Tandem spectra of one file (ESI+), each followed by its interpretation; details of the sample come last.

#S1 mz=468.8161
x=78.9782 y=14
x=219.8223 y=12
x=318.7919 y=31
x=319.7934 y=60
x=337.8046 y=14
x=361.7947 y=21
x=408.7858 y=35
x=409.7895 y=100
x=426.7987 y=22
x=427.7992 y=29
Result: Reads as inorganic or metal-containing ion. Confidence 0.65. The spectrum may be mixed. Retention 26.1 min. Energy setting: 21.

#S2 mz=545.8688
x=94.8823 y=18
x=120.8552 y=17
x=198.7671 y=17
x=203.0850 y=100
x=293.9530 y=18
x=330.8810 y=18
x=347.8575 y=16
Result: Reads as inorganic or metal-containing ion. Confidence 0.65. Retention 26.2 min. Energy setting: 21.

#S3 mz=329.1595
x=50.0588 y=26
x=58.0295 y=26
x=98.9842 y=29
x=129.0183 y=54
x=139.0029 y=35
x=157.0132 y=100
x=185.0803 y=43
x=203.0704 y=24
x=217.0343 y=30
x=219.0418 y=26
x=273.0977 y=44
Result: Main product ions: 157.0132 C6H5O5+, 129.0183 C5H5O4+. Ion formula probably C16H25O7+. Confidence 0.51. The spectrum may be mixed. Retention 26.6 min. Energy setting: 21.

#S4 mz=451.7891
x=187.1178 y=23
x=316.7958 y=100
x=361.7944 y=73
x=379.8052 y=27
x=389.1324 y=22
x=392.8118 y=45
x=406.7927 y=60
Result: Reads as inorganic or metal-containing ion. Confidence 0.80. The spectrum may be mixed. Retention 25.6 min. Energy setting: 21.

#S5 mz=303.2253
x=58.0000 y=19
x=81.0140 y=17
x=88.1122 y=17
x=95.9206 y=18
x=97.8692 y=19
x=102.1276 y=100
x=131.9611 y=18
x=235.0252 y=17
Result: Not annotated. Retention 27.1 min. Energy setting: 21.

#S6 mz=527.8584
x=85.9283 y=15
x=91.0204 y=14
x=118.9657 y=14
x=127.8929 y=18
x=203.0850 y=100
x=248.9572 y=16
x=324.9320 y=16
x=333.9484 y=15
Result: Reads as inorganic or metal-containing ion. Confidence 0.65. Retention 25.9 min. Energy setting: 21.

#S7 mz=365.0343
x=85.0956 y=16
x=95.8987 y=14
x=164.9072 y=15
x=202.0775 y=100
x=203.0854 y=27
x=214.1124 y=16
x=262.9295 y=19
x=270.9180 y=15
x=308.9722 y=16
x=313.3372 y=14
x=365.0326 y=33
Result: Formula candidates: C18H15Cl2O4+ (score 0.21, explains 50%). Losses from the precursor: C4H8 to 308.9722. Retention 25.5 min. Energy setting: 21.

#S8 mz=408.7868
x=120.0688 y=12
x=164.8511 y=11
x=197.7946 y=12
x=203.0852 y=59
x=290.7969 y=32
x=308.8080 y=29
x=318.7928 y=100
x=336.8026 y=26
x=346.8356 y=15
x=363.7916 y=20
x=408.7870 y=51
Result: Reads as inorganic or metal-containing ion. Confidence 0.80. Retention 25.6 min. Energy setting: 21.

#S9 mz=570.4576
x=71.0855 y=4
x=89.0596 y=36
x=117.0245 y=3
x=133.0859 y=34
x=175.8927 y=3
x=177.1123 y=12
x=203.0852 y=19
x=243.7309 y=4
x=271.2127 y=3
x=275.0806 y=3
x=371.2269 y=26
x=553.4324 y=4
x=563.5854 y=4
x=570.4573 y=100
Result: Ion C29H64NO9+, likely [M+NH4]+ of C29H60O9; structure open. A better scan would help confirm this. Confidence 0.89. Retention 26.8 min. Energy setting: 21.
Candidates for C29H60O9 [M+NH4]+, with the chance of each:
CCCCCCCCCCCC(C)OCCOCCOCCOCCOCCOCCOCCOCCO: 0.19
CCCCCCCCCCCCCOCCOCCOCCOCCOCCOCCOCCOCCO: 0.05
other: 0.76

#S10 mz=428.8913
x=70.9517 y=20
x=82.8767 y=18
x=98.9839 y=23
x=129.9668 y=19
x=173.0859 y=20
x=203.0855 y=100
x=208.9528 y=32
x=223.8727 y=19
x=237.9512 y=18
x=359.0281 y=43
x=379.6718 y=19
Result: Reads as inorganic or metal-containing ion. Confidence 0.65. The spectrum may be mixed. Retention 26.3 min. Energy setting: 21.

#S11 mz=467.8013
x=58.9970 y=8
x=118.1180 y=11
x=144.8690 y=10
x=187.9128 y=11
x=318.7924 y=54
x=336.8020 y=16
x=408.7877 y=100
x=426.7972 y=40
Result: Reads as inorganic or metal-containing ion. Confidence 0.80. The spectrum may be mixed. Retention 25.9 min. Energy setting: 21.

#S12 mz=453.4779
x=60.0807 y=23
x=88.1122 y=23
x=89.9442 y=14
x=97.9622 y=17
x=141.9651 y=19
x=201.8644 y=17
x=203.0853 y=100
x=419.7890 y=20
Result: Formula candidates: C29H61N2O+ (score 0.43, explains 48%). Retention 27.7 min. Energy setting: 21.

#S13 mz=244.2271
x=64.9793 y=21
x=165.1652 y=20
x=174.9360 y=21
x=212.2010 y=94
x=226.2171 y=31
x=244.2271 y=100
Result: Peaks explained: 226.2171 C14H28NO+, 212.2010 C13H26NO+. Ion C14H30NO2+, likely [M+H]+ of C14H29NO2; structure open. Confidence 0.84. Retention 27.1 min. Energy setting: 21.

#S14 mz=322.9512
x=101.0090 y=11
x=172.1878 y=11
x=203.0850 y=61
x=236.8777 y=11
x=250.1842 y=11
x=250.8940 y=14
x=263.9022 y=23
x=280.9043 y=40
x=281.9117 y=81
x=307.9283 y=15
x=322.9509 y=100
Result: Reads as inorganic or metal-containing ion. Confidence 0.80. Retention 26.3 min. Energy setting: 21.

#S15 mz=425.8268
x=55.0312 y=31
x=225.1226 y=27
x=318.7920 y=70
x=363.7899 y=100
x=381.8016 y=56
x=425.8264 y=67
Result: Reads as inorganic or metal-containing ion. Confidence 0.65. Retention 25.3 min. Energy setting: 21.

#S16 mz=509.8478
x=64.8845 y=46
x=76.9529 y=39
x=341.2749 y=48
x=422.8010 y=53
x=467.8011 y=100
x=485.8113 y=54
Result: Reads as inorganic or metal-containing ion. Confidence 0.65. Retention 25.9 min. Energy setting: 21.

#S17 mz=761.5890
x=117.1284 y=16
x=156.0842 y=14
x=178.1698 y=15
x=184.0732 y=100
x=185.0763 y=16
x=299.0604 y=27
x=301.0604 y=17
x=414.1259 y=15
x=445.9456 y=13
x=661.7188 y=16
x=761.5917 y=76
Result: Ion formula C42H83NO8P+; adduct and structure open. The selected precursor is its M+1 isotope peak. Retention 27.5 min. Energy setting: 21.

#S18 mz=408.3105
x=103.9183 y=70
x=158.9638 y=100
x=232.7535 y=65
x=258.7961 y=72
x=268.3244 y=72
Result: Ion formula probably C24H42NO4+. Some main peaks are unassigned, so the spectrum may be mixed. Retention 27.5 min. Energy setting: 21.

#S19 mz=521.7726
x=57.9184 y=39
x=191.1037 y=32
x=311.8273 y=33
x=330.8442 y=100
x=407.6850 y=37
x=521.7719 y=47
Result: Reads as inorganic or metal-containing ion. Confidence 0.65. Retention 25.6 min. Energy setting: 21.

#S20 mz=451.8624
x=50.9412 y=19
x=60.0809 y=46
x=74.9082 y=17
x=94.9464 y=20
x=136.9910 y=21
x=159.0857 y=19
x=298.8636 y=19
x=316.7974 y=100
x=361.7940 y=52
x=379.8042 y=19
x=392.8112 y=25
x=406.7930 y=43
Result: Reads as inorganic or metal-containing ion. Confidence 0.65. Retention 26.3 min. Energy setting: 21.

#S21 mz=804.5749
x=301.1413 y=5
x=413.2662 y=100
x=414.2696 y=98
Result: Ion formula probably C43H83NO10P+. This spectrum alone may not be enough to confirm it. Confidence 0.70. Retention 27.3 min. Energy setting: 21.

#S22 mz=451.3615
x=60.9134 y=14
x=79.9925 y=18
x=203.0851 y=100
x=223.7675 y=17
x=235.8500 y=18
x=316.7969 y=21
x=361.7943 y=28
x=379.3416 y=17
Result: Ion formula probably C27H48NO4+. The selected precursor is its M+1 isotope peak. Retention 25.7 min. Energy setting: 21.

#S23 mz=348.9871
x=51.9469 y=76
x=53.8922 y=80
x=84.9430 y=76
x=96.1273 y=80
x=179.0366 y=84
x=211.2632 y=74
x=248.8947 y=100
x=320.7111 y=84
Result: Reads as inorganic or metal-containing ion. Confidence 0.65. The spectrum may be mixed. Retention 26.1 min. Energy setting: 21.

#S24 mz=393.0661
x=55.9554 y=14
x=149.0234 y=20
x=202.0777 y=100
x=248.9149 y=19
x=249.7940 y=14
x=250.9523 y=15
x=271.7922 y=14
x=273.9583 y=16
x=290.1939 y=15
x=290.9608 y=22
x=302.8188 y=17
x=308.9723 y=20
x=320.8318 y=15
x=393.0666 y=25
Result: Reads as inorganic or metal-containing ion. Confidence 0.65. Retention 26.0 min. Energy setting: 21.

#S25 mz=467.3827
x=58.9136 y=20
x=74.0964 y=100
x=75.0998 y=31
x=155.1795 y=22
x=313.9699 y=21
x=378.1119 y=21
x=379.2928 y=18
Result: No confident match or formula. Retention 27.4 min. Energy setting: 21.

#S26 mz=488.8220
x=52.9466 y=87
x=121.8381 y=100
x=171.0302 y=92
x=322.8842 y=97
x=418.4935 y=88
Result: Reads as inorganic or metal-containing ion. Confidence 0.65. Retention 25.6 min. Energy setting: 21.

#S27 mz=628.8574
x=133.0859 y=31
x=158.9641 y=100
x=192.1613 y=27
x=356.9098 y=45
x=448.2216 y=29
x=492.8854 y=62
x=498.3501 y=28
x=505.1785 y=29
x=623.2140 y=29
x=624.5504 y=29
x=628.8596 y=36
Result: Reads as inorganic or metal-containing ion. A better scan would help confirm this. Confidence 0.78. Retention 27.1 min. Energy setting: 21.

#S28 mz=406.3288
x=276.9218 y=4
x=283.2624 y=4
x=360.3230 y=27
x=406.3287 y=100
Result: Peaks explained: 360.3230 C22H43NNaO+, 283.2624 C18H35O2+. Ion formula probably C23H45NNaO3+. Confidence 0.54. Retention 27.0 min. Energy setting: 21.

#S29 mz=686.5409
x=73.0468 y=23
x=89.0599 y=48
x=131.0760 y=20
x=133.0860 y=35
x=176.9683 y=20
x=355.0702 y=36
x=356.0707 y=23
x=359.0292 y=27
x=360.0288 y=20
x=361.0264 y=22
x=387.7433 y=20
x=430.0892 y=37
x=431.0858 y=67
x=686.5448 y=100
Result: Unassigned. Retention 26.9 min. Energy setting: 21.

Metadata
Source: Homo sapiens; human cytomegalovirus
Acquired on: Thermo Orbitrap Exploris 240
Treatment: HCMV infection with vehicle (water)
Material: cultured primary fibroblast cells
Time: 72 hours post infection
Method: positive mode, reversed phase C18
Strain: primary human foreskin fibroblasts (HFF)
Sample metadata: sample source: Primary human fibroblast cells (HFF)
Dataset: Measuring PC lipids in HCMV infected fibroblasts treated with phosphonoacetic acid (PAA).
